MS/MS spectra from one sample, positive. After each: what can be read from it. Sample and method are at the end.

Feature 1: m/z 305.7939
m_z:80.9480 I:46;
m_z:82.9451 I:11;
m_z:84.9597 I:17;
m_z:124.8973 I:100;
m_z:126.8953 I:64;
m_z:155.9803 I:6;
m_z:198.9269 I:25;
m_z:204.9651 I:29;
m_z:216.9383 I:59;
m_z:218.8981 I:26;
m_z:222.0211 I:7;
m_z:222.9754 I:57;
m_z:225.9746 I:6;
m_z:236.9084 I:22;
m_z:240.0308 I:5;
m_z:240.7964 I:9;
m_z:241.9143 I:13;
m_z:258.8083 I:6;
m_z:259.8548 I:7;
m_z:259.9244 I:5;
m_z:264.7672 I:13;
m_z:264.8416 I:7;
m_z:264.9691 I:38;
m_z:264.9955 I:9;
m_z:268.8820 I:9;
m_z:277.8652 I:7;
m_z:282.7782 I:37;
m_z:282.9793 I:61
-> Likely inorganic or metal-containing ion. RT = 42 s

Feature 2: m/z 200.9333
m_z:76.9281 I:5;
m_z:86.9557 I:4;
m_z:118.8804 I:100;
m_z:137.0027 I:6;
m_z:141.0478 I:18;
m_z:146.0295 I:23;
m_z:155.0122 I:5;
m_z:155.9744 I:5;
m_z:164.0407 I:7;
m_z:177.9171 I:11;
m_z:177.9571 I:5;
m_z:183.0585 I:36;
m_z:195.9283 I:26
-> Likely inorganic or metal-containing ion. This scan alone may not settle the call. RT = 45 s

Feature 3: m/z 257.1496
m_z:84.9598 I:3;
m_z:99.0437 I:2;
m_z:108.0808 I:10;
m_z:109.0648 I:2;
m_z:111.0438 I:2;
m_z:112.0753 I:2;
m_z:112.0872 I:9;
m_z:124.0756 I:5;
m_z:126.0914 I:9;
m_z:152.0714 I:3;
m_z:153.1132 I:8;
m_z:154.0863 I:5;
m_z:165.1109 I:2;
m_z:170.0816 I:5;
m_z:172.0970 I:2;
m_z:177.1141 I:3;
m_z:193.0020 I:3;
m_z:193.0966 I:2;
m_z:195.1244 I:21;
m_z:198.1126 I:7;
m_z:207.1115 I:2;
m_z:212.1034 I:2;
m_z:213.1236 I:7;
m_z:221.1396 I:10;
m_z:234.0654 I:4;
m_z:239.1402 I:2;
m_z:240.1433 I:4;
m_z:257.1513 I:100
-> Fragments with one fitting formula: 172.0970 C8H14NO3+, 170.0816 C8H12NO3+, 154.0863 C8H12NO2+, 153.1132 C7H13N4+, 126.0914 C7H12NO+, 124.0756 C7H10NO+, 112.0872 C5H10N3+, 112.0753 C6H10NO+, 111.0438 C6H7O2+, 109.0648 C7H9O+, 108.0808 C7H10N+, 99.0437 C5H7O2+. RT = 57 s

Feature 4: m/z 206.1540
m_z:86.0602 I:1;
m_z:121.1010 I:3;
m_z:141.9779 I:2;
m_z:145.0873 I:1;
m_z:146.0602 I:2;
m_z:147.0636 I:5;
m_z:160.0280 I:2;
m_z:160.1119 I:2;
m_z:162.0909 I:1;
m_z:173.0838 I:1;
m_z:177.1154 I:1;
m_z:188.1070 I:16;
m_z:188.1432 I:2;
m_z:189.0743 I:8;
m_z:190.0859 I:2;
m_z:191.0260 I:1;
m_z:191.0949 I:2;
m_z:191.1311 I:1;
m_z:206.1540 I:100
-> Tentative composition C13H20NO+. This ion alone may not settle the call. RT = 160 s

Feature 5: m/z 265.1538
m_z:122.0713 I:5;
m_z:123.0791 I:6;
m_z:138.1025 I:7;
m_z:152.0930 I:3;
m_z:188.1068 I:2 annotation:C12H14NO+ (loss of C2H7NO2);
m_z:206.1177 I:4 annotation:C12H16NO2+ (loss of C2H5NO);
m_z:219.1496 I:7 annotation:C13H19N2O+ (loss of CH2O2);
m_z:220.0909 I:3;
m_z:229.1350 I:1;
m_z:230.1170 I:1 annotation:C14H16NO2+ (loss of H2O + NH3);
m_z:237.1169 I:3;
m_z:247.1118 I:1;
m_z:247.1442 I:31 annotation:C14H19N2O2+ (loss of H2O);
m_z:248.1276 I:3 annotation:C14H18NO3+ (loss of NH3);
m_z:265.1533 I:100 annotation:precursor
-> Ion formula C14H21N2O3+; adduct and structure open. This scan alone may not settle the call. RT = 184 s

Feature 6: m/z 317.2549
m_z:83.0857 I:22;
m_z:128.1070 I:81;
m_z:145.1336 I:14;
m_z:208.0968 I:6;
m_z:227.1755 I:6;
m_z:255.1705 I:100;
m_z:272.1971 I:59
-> Formula candidates: C15H33N4O3+ (score 0.34, explains 65%). Mass differences fit C2H7N to 272.1971. Fragments with one fitting formula: 145.1336 C7H17N2O+, 128.1070 C7H14NO+, 83.0857 C6H11+. RT = 187 s

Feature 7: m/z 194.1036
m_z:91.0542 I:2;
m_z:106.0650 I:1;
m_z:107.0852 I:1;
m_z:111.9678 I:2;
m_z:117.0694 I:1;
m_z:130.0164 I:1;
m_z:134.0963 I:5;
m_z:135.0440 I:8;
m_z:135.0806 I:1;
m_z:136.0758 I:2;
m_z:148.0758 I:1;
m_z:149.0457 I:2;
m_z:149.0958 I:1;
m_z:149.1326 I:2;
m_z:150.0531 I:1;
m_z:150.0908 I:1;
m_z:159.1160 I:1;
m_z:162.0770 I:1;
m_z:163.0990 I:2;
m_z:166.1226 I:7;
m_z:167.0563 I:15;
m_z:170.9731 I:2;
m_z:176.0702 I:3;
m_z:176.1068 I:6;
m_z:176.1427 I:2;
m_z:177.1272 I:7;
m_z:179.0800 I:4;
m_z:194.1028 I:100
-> Likely siloxane background ion. This scan alone may not settle the call. RT = 202 s

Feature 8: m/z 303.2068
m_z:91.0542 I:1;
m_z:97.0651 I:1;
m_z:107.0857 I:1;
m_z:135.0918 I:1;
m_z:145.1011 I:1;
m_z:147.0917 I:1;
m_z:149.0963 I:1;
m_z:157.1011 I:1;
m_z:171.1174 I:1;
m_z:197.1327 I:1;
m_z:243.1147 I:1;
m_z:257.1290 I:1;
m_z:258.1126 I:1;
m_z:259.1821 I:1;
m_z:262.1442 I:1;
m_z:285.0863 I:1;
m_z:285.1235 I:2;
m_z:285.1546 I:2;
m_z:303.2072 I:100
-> Tentative composition C18H27N2O2+. This ion alone may not settle the call. RT = 239 s

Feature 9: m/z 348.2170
m_z:79.0543 I:1 annotation:C6H7+;
m_z:95.0493 I:1 annotation:C6H7O+;
m_z:98.0602 I:1 annotation:C5H8NO+;
m_z:107.0855 I:1 annotation:C8H11+;
m_z:109.0650 I:1 annotation:C7H9O+;
m_z:112.0758 I:1 annotation:C6H10NO+;
m_z:119.0857 I:1 annotation:C9H11+;
m_z:124.0760 I:2 annotation:C7H10NO+;
m_z:131.0861 I:1 annotation:C10H11+;
m_z:135.0802 I:1 annotation:C9H11O+;
m_z:140.0707 I:2 annotation:C7H10NO2+;
m_z:168.0652 I:1 annotation:C8H10NO3+;
m_z:169.0870 I:1;
m_z:277.1454 I:1;
m_z:295.1535 I:1;
m_z:302.1424 I:1;
m_z:303.1340 I:1;
m_z:303.1694 I:1;
m_z:307.1288 I:6;
m_z:307.1612 I:1;
m_z:312.1608 I:1;
m_z:312.1950 I:1 annotation:C20H26NO2+ (loss of 2 H2O);
m_z:330.1364 I:3;
m_z:330.1718 I:2;
m_z:330.2067 I:4 annotation:C20H28NO3+ (loss of H2O);
m_z:330.2419 I:1;
m_z:331.1249 I:1;
m_z:348.2172 I:100 annotation:precursor
-> Tentative composition C20H30NO4+. RT = 259 s

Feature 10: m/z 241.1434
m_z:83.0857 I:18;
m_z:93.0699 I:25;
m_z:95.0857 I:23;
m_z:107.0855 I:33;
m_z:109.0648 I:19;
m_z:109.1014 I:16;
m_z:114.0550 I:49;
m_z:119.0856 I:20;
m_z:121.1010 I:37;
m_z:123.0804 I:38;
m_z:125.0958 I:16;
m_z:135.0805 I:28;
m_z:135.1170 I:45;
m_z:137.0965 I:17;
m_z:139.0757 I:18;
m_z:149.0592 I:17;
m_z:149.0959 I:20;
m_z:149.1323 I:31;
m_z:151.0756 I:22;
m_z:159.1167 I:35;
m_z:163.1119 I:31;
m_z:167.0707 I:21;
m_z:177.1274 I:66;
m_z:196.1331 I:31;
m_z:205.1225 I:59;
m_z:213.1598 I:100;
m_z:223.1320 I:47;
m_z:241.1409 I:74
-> Mass differences fit H2O to 223.1320, 2 H2O to 205.1225, CH2O2 + H2O to 177.1274, C6H10O4 to 95.0857. Fragments with one fitting formula: 167.0707 C9H11O3+, 163.1119 C11H15O+, 151.0756 C9H11O2+, 149.1323 C11H17+, 149.0959 C10H13O+, 139.0757 C8H11O2+, 137.0965 C9H13O+, 135.1170 C10H15+, 135.0805 C9H11O+, 125.0958 C8H13O+, 123.0804 C8H11O+, 121.1010 C9H13+, 119.0856 C9H11+, 109.1014 C8H13+, 109.0648 C7H9O+, 107.0855 C8H11+, 95.0857 C7H11+, 93.0699 C7H9+, 83.0857 C6H11+. RT = 276 s

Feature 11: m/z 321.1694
m_z:83.0493 I:31 annotation:C5H7O+;
m_z:107.0855 I:33 annotation:C8H11+;
m_z:109.0649 I:39 annotation:C7H9O+;
m_z:119.0854 I:32 annotation:C9H11+;
m_z:123.0804 I:31 annotation:C8H11O+;
m_z:145.1015 I:31 annotation:C11H13+;
m_z:157.1012 I:42 annotation:C12H13+;
m_z:159.1168 I:37 annotation:C12H15+;
m_z:171.1171 I:31 annotation:C13H15+;
m_z:173.0965 I:44 annotation:C12H13O+;
m_z:175.1119 I:32 annotation:C12H15O+;
m_z:187.1123 I:34 annotation:C13H15O+;
m_z:197.1324 I:44 annotation:C15H17+;
m_z:201.1274 I:37 annotation:C14H17O+;
m_z:215.1066 I:31 annotation:C14H15O2+;
m_z:215.1429 I:30 annotation:C15H19O+;
m_z:217.1229 I:34 annotation:C14H17O2+;
m_z:229.1226 I:44 annotation:C15H17O2+ (loss of C3H8O3);
m_z:239.1430 I:37 annotation:C17H19O+ (loss of CH6O4);
m_z:243.1382 I:48 annotation:C16H19O2+ (loss of C2H6O3);
m_z:257.1176 I:34 annotation:C16H17O3+ (loss of C2H8O2);
m_z:257.1532 I:62 annotation:C17H21O2+ (loss of CH2O2 + H2O);
m_z:275.1652 I:33 annotation:C17H23O3+ (loss of CH2O2);
m_z:280.1562 I:46;
m_z:285.1490 I:92 annotation:C18H21O3+ (loss of 2 H2O);
m_z:303.1296 I:75;
m_z:303.1615 I:100;
m_z:304.1554 I:37
-> C18H25O5+; most likely C18H24O5 as [M+H]+. No structure assigned. RT = 286 s

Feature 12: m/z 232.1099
m_z:105.0465 I:9 annotation:C5H10Cl+;
m_z:105.9628 I:7;
m_z:107.9457 I:4;
m_z:122.0729 I:12 annotation:C5H13ClN+;
m_z:124.1202 I:6;
m_z:149.9530 I:5;
m_z:151.1077 I:7;
m_z:173.0956 I:5;
m_z:186.1056 I:4;
m_z:191.0818 I:19;
m_z:191.1063 I:5;
m_z:200.0913 I:4;
m_z:204.1151 I:100 annotation:C10H19ClNO+ (loss of CO);
m_z:214.0854 I:8;
m_z:214.1234 I:9;
m_z:214.1587 I:6;
m_z:232.1107 I:33 annotation:precursor
-> Tentative composition C11H19ClNO2+. RT = 290 s

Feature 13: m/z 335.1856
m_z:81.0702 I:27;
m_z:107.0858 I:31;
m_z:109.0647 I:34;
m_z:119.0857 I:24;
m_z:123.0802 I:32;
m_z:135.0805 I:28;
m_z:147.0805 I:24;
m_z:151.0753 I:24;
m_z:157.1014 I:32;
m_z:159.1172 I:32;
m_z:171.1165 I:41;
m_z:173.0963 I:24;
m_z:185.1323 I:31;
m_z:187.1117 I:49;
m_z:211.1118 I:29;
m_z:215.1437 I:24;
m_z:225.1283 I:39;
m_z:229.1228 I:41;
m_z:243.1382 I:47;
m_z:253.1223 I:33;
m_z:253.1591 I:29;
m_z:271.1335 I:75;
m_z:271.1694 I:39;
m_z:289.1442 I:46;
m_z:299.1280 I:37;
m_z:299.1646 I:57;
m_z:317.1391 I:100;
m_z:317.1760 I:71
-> Mass differences fit H2O to 317.1760, 2 H2O to 299.1646, C2H6O to 289.1442, CH2O2 + H2O to 271.1694. Fragments with one fitting formula: 171.1165 C13H15+, 159.1172 C12H15+, 157.1014 C12H13+, 135.0805 C9H11O+, 123.0802 C8H11O+, 119.0857 C9H11+, 109.0647 C7H9O+, 107.0858 C8H11+, 81.0702 C6H9+. RT = 335 s

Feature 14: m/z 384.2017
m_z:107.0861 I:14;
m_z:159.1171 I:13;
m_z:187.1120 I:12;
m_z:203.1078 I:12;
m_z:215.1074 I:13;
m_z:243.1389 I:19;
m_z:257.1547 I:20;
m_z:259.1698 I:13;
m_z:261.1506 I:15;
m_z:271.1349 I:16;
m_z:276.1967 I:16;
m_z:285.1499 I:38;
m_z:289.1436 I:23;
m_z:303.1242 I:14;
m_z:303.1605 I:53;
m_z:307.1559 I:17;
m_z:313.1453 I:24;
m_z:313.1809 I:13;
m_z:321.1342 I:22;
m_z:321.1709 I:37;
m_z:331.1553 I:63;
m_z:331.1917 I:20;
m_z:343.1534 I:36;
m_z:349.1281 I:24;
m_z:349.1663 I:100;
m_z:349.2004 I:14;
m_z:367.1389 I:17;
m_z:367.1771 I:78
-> C19H30NO7+; most likely C19H26O7 as [M+NH4]+. No structure assigned. RT = 336 s

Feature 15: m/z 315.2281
m_z:88.1122 I:8 annotation:C5H14N+;
m_z:95.0493 I:5 annotation:C6H7O+;
m_z:95.0854 I:4 annotation:C7H11+;
m_z:100.0757 I:92 annotation:C5H10NO+;
m_z:101.0596 I:4 annotation:C5H9O2+;
m_z:107.0856 I:6 annotation:C8H11+;
m_z:109.0649 I:5 annotation:C7H9O+;
m_z:121.0648 I:5 annotation:C8H9O+;
m_z:123.0804 I:5 annotation:C8H11O+;
m_z:133.1010 I:4 annotation:C10H13+;
m_z:143.0858 I:5 annotation:C11H11+;
m_z:145.1004 I:5 annotation:C11H13+;
m_z:159.1167 I:5 annotation:C12H15+;
m_z:169.1013 I:4 annotation:C13H13+;
m_z:170.1541 I:47 annotation:C10H20NO+;
m_z:183.1167 I:4 annotation:C14H15+;
m_z:185.0960 I:5;
m_z:192.1022 I:6;
m_z:198.1489 I:100 annotation:C11H20NO2+;
m_z:209.1342 I:5;
m_z:228.1233 I:6 annotation:C11H18NO4+ (loss of C5H13N);
m_z:237.1278 I:6;
m_z:255.1384 I:5;
m_z:269.1540 I:9;
m_z:274.1433 I:6;
m_z:279.1366 I:4;
m_z:297.1498 I:14
-> C16H31N2O4+; most likely C16H30N2O4 as [M+H]+. No structure assigned. RT = 342 s

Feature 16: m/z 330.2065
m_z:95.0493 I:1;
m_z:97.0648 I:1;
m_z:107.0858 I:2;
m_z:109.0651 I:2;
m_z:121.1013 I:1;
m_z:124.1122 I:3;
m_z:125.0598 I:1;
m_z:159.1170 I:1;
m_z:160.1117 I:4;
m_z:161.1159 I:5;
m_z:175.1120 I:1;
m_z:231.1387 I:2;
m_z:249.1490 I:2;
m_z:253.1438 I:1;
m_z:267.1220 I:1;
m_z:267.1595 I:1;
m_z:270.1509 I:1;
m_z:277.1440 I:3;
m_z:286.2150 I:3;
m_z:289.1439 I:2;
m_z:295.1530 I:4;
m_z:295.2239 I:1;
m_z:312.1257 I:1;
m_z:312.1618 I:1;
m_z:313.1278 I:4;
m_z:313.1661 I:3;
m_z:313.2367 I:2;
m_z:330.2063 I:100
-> Tentative composition C20H28NO3+. RT = 345 s

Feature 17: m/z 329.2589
m_z:107.0857 I:1 annotation:C8H11+;
m_z:120.0801 I:1 annotation:C8H10N+;
m_z:145.1012 I:1 annotation:C11H13+;
m_z:146.0962 I:1 annotation:C10H12N+;
m_z:147.1166 I:1 annotation:C11H15+;
m_z:158.0967 I:1 annotation:C11H12N+;
m_z:159.1169 I:1 annotation:C12H15+;
m_z:160.1120 I:24 annotation:C11H14N+;
m_z:186.1272 I:3 annotation:C13H16N+;
m_z:188.1434 I:1 annotation:C13H18N+;
m_z:214.1587 I:2 annotation:C15H20N+;
m_z:215.1638 I:1;
m_z:216.1708 I:2;
m_z:228.1753 I:1 annotation:C16H22N+;
m_z:237.1644 I:1 annotation:C18H21+ (loss of C3H12N2O);
m_z:252.1738 I:3;
m_z:270.1848 I:4 annotation:C18H24NO+ (loss of C3H9N);
m_z:283.1696 I:1;
m_z:287.1270 I:1;
m_z:288.1288 I:6;
m_z:288.1579 I:1;
m_z:294.1420 I:2;
m_z:294.2216 I:3 annotation:C21H28N+ (loss of H2O + NH3);
m_z:311.1318 I:1;
m_z:311.1652 I:2;
m_z:312.1521 I:2;
m_z:312.2317 I:7 annotation:C21H30NO+ (loss of NH3);
m_z:329.2590 I:100 annotation:precursor
-> Tentative composition C21H33N2O+. RT = 347 s

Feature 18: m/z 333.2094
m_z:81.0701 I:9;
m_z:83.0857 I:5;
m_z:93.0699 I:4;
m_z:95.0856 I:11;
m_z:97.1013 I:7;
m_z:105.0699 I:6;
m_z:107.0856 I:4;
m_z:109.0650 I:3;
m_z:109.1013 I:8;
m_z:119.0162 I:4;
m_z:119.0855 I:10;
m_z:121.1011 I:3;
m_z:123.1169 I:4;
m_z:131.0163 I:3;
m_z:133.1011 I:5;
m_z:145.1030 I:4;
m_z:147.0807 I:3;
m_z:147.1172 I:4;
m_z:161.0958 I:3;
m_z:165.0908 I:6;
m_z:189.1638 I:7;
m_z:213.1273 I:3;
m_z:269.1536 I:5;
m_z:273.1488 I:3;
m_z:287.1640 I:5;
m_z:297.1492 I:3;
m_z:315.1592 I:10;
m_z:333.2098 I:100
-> Fragments with one fitting formula: 147.1172 C11H15+, 133.1011 C10H13+, 123.1169 C9H15+, 121.1011 C9H13+, 119.0855 C9H11+, 109.1013 C8H13+, 109.0650 C7H9O+, 107.0856 C8H11+, 105.0699 C8H9+, 97.1013 C7H13+, 95.0856 C7H11+, 93.0699 C7H9+, 83.0857 C6H11+, 81.0701 C6H9+. RT = 375 s

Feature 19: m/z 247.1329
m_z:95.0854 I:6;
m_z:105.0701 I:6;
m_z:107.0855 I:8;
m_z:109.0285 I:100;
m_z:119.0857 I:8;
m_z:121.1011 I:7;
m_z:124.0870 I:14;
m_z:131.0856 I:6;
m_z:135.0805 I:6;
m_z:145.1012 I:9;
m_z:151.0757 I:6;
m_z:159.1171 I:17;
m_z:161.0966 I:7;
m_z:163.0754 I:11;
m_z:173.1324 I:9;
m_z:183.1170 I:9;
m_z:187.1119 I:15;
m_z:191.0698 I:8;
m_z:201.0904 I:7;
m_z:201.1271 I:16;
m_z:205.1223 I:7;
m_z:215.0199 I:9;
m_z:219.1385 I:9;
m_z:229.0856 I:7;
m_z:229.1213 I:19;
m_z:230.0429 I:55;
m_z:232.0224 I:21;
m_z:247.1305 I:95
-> Mass differences fit H2O to 229.1213, CH2O2 to 201.1271, C2H4O2 to 187.1119. Fragments with one fitting formula: 173.1324 C13H17+, 159.1171 C12H15+, 151.0757 C9H11O2+, 145.1012 C11H13+, 135.0805 C9H11O+, 131.0856 C10H11+, 124.0870 C6H10N3+, 121.1011 C9H13+, 119.0857 C9H11+, 109.0285 C6H5O2+, 107.0855 C8H11+, 105.0701 C8H9+, 95.0854 C7H11+. RT = 399 s

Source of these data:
Source given for the study: environmental samples
Mass spectrometer: Q Exactive
This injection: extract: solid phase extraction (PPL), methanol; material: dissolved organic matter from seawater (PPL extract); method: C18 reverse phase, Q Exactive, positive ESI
Study: Lab ETNP 2017 and 2018
